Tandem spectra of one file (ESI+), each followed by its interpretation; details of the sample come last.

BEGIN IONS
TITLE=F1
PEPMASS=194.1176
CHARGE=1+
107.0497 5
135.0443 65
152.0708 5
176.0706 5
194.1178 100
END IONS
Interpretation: [M]+ of C11H16NO2; a weak lead is (4-carboxyphenyl)methyl-trimethylazanium, C[N+](C)(C)Cc1ccc(C(=O)O)cc1 or something close to it. Estimated probability 0.52. Retention time: 152 s.
Peak formulas, by exact mass: 194.1178: C11H16NO2+ (precursor) | 152.0708: C8H10NO2+ | 135.0443: C8H7O2+ | 107.0497: C7H7O+
Candidates for C11H16NO2 [M]+, with the chance of each: (4-carboxyphenyl)methyl-trimethylazanium, C[N+](C)(C)Cc1ccc(C(=O)O)cc1, p=0.33 | (3-carboxyphenyl)methyl-trimethylazanium, C[N+](C)(C)Cc1cccc(C(=O)O)c1, p=0.06 | none of these, p=0.61

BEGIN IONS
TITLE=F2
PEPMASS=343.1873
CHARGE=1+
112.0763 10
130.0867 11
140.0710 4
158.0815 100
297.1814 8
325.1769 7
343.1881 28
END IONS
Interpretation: Tentative formulas, best first: C16H27N2O6+ 0.85. If right, neutral C16H26N2O6, [M+H]+. Assuming C16H27N2O6+: assigned ions: 325.1769 C16H25N2O5+, 297.1814 C15H25N2O4+, 158.0815 C7H12NO3+, 140.0710 C7H10NO2+, 130.0867 C6H12NO2+, 112.0763 C6H10NO+. Retention time: 155 s.

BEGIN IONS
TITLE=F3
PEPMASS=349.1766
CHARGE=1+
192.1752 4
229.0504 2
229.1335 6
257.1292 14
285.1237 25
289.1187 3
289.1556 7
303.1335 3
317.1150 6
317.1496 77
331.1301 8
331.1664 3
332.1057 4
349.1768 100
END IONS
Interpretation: C18H25N2O5+; most likely C18H24N2O5 as [M+H]+. No structure assigned. Estimated probability 0.75. Retention time: 157 s.
Peak formulas, by exact mass: 349.1768: C18H25N2O5+ (precursor) | 331.1664: C18H23N2O4+ | 317.1496: C17H21N2O4+ | 303.1335: C16H19N2O4+ | 289.1556: C16H21N2O3+ | 285.1237: C16H17N2O3+ | 257.1292: C15H17N2O2+ | 229.1335: C14H17N2O+ | 192.1752: C13H22N+

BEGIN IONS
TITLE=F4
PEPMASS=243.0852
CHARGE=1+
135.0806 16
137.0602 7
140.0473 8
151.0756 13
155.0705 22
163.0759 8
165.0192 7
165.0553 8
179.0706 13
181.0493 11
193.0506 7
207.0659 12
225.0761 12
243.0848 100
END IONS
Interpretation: Losses from the precursor: H2O to 225.0761, 2 H2O to 207.0659, CH2O2 + H2O to 179.0706. Retention time: 158 s.

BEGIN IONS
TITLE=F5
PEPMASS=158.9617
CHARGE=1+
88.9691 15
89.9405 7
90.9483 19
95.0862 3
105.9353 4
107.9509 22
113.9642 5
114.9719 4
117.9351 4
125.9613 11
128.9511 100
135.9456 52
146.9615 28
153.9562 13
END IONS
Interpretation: Reads as inorganic or metal-containing ion. Estimated probability 0.80. Retention time: 161 s.

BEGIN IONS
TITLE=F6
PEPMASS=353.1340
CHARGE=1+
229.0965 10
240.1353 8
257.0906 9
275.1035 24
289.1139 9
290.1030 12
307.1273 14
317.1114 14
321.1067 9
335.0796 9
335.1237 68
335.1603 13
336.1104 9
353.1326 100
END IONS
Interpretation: Losses from the precursor: H2O to 335.1237. Tentative formulas, best first: C14H22N2NaO7+ 0.17. Retention time: 162 s.

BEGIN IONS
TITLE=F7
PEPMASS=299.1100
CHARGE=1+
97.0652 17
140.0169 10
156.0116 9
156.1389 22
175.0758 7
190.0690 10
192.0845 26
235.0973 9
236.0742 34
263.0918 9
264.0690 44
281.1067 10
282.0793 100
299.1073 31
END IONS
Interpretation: The ion is C12H20NaO7+. This scan alone may not settle the call. Retention time: 163 s.

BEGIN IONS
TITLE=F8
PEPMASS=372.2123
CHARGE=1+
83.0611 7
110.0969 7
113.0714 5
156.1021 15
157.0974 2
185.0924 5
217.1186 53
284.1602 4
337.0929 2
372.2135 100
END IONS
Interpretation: Tentative formulas, best first: C17H30N3O6+ 0.59. If right, neutral C17H29N3O6, [M+H]+. Assuming C17H30N3O6+: fragment formulas: 284.1602 C13H22N3O4+, 217.1186 C9H17N2O4+, 185.0924 C8H13N2O3+, 157.0974 C7H13N2O2+, 156.1021 C8H14NO2+, 113.0714 C5H9N2O+, 110.0969 C7H12N+, 83.0611 C4H7N2+. Retention time: 164 s.

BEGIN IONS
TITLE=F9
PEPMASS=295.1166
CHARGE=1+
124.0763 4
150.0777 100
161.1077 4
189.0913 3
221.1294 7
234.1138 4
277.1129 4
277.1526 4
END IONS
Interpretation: Ion formula probably C15H19O6+. This scan alone may not settle the call. Much of the strong signal is not assigned to this ion. Retention time: 164 s.

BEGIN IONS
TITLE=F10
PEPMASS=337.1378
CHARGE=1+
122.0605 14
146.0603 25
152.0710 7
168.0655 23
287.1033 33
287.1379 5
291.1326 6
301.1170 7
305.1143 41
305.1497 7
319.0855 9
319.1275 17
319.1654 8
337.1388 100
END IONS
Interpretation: C16H21N2O6+; most likely C16H20N2O6 as [M+H]+. No structure assigned. Estimated probability 0.78. Retention time: 165 s.
Peak formulas, by exact mass: 337.1388: C16H21N2O6+ (precursor) | 305.1143: C15H17N2O5+ | 287.1033: C15H15N2O4+ | 168.0655: C8H10NO3+ | 152.0710: C8H10NO2+ | 146.0603: C9H8NO+ | 122.0605: C7H8NO+

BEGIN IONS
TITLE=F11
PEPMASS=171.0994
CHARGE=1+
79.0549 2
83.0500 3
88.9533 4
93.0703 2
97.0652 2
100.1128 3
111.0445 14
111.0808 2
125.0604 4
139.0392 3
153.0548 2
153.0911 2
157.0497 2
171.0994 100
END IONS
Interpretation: By mass alone: 125.0604 C7H9O2+. Retention time: 166 s.

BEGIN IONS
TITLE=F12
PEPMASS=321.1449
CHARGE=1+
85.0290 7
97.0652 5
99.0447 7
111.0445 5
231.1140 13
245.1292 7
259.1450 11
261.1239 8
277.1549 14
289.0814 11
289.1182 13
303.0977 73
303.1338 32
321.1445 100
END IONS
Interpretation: The ion is C16H21N2O5+. Estimated probability 1.00. Retention time: 167 s.
Peak formulas, by exact mass: 321.1445: C16H21N2O5+ (precursor) | 303.1338: C16H19N2O4+ | 289.1182: C15H17N2O4+ | 277.1549: C15H21N2O3+ | 261.1239: C14H17N2O3+ | 259.1450: C15H19N2O2+ | 245.1292: C14H17N2O2+ | 231.1140: C13H15N2O2+ | 111.0445: C6H7O2+ | 99.0447: C5H7O2+ | 97.0652: C6H9O+ | 85.0290: C4H5O2+

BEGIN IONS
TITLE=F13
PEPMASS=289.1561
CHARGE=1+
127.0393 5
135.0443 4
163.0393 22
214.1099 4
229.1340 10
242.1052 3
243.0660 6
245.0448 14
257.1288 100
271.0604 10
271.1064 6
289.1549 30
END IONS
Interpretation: C16H21N2O3+; most likely C16H20N2O3 as [M+H]+. No structure assigned. Estimated probability 0.79. Retention time: 167 s.
Peak formulas, by exact mass: 289.1549: C16H21N2O3+ (precursor) | 257.1288: C15H17N2O2+ | 229.1340: C14H17N2O+ | 163.0393: C9H7O3+ | 127.0393: C6H7O3+
Candidates for C16H20N2O3 [M+H]+, with the chance of each: COC(=O)c1ccc(C)cc1C1=NC(C)(C(C)C)C(=O)N1, p=0.29 | Rollipyrrole, C=CC1=C(C)C(=O)NC1(C=C1NC(=O)C(CC)=C1C)OC, p=0.05 | Imazamethabenz methyl (meta), COC(=O)c1cc(C)ccc1C1=NC(C)(C(C)C)C(=O)N1, p=0.04 | CCC1=C(C)C(=O)NC1=Cc1[nH]c(C)c(C(=O)OC)c1C, p=0.04 | none of these, p=0.58

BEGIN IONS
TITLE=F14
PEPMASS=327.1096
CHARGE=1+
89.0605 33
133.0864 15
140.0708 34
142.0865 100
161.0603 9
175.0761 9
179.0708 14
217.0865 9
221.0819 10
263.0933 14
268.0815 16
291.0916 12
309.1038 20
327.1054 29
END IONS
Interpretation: Ion formula probably C15H20ClN2O4+. The call may need more than this one scan. Estimated probability 0.63. Retention time: 168 s.
Peak formulas, by exact mass: 291.0916: C15H16ClN2O2+ | 221.0819: C12H13O4+ | 217.0865: C13H13O3+ | 179.0708: C10H11O3+ | 175.0761: C11H11O2+ | 161.0603: C10H9O2+ | 142.0865: C7H12NO2+ | 140.0708: C7H10NO2+

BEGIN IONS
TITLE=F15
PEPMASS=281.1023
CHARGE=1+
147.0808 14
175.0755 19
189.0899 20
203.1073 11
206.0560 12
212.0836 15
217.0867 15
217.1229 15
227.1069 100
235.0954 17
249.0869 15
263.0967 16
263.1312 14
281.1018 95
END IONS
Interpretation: Ion formula probably C14H17O6+. This scan alone may not settle the call. Retention time: 168 s.

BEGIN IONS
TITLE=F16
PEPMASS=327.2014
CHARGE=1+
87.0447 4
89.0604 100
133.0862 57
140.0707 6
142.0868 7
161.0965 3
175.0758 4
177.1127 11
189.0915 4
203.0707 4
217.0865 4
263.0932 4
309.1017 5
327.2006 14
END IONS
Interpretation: [M+H]+ of C14H30O8; a weak lead is heptaethylene glycol, OCCOCCOCCOCCOCCOCCOCCO or something close to it. Estimated probability 0.68. Retention time: 169 s.
Peak formulas, by exact mass: 327.2006: C14H31O8+ (precursor) | 177.1127: C8H17O4+ | 175.0758: C11H11O2+ | 133.0862: C6H13O3+ | 89.0604: C4H9O2+
Candidates for C14H30O8 [M+H]+, with the chance of each: heptaethylene glycol, OCCOCCOCCOCCOCCOCCOCCO, p=0.13 | none of these, p=0.87

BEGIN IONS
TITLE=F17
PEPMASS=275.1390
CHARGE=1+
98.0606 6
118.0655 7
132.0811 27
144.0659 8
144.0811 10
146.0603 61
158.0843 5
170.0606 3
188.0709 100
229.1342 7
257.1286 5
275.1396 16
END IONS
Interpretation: [M+H]+ of C15H18N2O3; a weak lead is 3-(1H-indol-3-yl)-2-(2-methylpropanamido)propanoic acid, CC(C)C(=O)NC(Cc1c[nH]c2ccccc12)C(=O)O or something close to it. Estimated probability 0.52. Retention time: 170 s.
Peak formulas, by exact mass: 275.1396: C15H19N2O3+ (precursor) | 257.1286: C15H17N2O2+ | 229.1342: C14H17N2O+ | 188.0709: C11H10NO2+ | 146.0603: C9H8NO+ | 144.0811: C10H10N+ | 144.0659: C6H10NO3+ | 132.0811: C9H10N+ | 118.0655: C8H8N+ | 98.0606: C5H8NO+

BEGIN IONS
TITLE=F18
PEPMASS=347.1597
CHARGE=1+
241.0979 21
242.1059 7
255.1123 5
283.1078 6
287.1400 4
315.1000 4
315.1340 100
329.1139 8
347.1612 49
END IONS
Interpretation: [M+H]+ of C18H22N2O5; a weak lead is COc1cc(-c2nc3c(n2O)C(=O)CC(C)(C)C3)cc(OC)c1OC or something close to it. Estimated probability 0.51. Retention time: 170 s.
Peak formulas, by exact mass: 347.1612: C18H23N2O5+ (precursor) | 315.1340: C17H19N2O4+ | 283.1078: C16H15N2O3+ | 255.1123: C15H15N2O2+ | 241.0979: C14H13N2O2+

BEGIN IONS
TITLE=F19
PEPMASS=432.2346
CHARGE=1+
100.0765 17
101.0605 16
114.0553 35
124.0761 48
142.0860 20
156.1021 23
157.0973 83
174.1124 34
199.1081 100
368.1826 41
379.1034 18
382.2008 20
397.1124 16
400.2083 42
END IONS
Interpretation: Losses from the precursor: CH4O to 400.2083. By mass alone: 114.0553 C5H8NO2+, 101.0605 C5H9O2+, 100.0765 C5H10NO+. Tentative formulas, best first: C19H34N3O8+ 0.12. Retention time: 170 s.

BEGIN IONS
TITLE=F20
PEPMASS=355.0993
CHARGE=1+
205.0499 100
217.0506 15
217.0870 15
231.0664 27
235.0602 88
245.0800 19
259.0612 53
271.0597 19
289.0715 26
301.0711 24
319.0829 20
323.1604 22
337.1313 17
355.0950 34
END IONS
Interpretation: Unassigned. Retention time: 171 s.

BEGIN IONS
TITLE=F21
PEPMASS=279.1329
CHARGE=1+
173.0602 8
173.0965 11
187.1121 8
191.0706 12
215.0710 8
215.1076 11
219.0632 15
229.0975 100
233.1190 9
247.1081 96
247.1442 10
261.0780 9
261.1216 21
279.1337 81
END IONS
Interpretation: Ion formula probably C14H19N2O4+. This scan alone may not settle the call. Estimated probability 0.85. Retention time: 172 s.
Peak formulas, by exact mass: 279.1337: C14H19N2O4+ (precursor) | 247.1081: C13H15N2O3+ | 229.0975: C13H13N2O2+ | 215.0710: C13H11O3+ | 191.0706: C11H11O3+ | 187.1121: C13H15O+ | 173.0965: C12H13O+ | 173.0602: C11H9O2+

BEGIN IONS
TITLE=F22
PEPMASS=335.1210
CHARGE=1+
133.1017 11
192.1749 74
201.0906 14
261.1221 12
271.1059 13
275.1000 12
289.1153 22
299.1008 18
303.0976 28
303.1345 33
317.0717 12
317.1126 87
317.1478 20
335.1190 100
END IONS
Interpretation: Losses from the precursor: H2O to 317.1126, 2 H2O to 299.1008, CH2O2 to 289.1153, CH2O2 + H2O to 271.1059. By mass alone: 133.1017 C10H13+. Retention time: 175 s.

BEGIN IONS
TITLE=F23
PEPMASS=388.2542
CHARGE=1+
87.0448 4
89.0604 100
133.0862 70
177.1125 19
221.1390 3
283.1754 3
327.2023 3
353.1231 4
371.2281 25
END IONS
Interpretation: [M+NH4]+ of C16H34O9, probably Octaethylene glycol, OCCOCCOCCOCCOCCOCCOCCOCCO. Estimated probability 0.90. Retention time: 177 s.
Peak formulas, by exact mass: 371.2281: C16H35O9+ | 177.1125: C8H17O4+ from *CCOCCOCCOCCO | 133.0862: C6H13O3+ from *CCOCCOCCO | 89.0604: C4H9O2+ from *CCOCCO
Candidates for C16H34O9 [M+NH4]+, with the chance of each: Octaethylene glycol, OCCOCCOCCOCCOCCOCCOCCOCCO, p=0.90 | none of these, p=0.10

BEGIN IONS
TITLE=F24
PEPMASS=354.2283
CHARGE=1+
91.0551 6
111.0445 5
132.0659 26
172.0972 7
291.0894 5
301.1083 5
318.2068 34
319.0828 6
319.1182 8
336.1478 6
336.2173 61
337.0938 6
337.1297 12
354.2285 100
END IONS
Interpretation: The ion is C19H32NO5+. This scan alone may not settle the call. Estimated probability 0.90. Retention time: 177 s.
Peak formulas, by exact mass: 354.2285: C19H32NO5+ (precursor) | 336.2173: C19H30NO4+ | 318.2068: C19H28NO3+ | 172.0972: C8H14NO3+ | 132.0659: C5H10NO3+ | 111.0445: C6H7O2+ | 91.0551: C7H7+

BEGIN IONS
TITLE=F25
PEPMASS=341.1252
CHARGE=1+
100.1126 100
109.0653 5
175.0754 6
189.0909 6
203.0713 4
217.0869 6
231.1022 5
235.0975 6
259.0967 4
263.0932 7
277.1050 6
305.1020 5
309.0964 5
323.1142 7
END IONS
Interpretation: Reads as calcium adduct ion (CaC13H26O6Na+). Estimated probability 0.56. Retention time: 179 s.

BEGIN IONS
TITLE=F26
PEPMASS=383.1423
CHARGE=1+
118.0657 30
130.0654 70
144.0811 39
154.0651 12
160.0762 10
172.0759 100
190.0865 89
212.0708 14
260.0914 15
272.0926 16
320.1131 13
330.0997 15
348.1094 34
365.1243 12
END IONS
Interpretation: By mass alone: 144.0811 C10H10N+, 130.0654 C9H8N+, 118.0657 C8H8N+. Commonly read as 130.0654 (indole methylene), though other structures fit. Retention time: 180 s.

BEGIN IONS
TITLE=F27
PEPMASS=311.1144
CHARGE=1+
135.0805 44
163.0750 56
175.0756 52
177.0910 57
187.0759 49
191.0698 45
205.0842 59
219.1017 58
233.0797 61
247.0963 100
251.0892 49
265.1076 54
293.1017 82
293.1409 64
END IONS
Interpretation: Ion formula probably C15H19O7+. This scan alone may not settle the call. Estimated probability 0.68. Retention time: 180 s.
Peak formulas, by exact mass: 293.1017: C15H17O6+ | 265.1076: C14H17O5+ | 247.0963: C14H15O4+ | 219.1017: C13H15O3+ | 191.0698: C11H11O3+ | 187.0759: C12H11O2+ | 177.0910: C11H13O2+ | 175.0756: C11H11O2+ | 163.0750: C10H11O2+ | 135.0805: C9H11O+

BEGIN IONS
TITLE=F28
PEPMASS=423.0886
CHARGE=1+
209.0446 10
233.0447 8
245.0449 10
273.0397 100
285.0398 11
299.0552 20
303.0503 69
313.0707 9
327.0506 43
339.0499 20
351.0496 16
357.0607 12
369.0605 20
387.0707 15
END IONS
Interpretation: Tentative formulas, best first: C23H19O6S+ 0.31; C17H20NaO11+ 0.23. Retention time: 182 s.

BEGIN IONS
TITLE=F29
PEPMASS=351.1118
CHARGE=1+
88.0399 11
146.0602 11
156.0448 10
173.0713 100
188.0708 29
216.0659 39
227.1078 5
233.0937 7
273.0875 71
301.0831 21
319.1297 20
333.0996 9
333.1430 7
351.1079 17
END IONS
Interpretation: Reads as calcium adduct ion (CaC14H21N3O5+). Estimated probability 0.55. Retention time: 182 s.

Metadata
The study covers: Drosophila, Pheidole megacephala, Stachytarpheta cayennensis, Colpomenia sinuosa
Acquired on: Q Exactive
Extract: methanol (100%)
Material: seawater dissolved organic matter
Latitude and longitude as deposited: 21.63 N, 158.04 W
Method: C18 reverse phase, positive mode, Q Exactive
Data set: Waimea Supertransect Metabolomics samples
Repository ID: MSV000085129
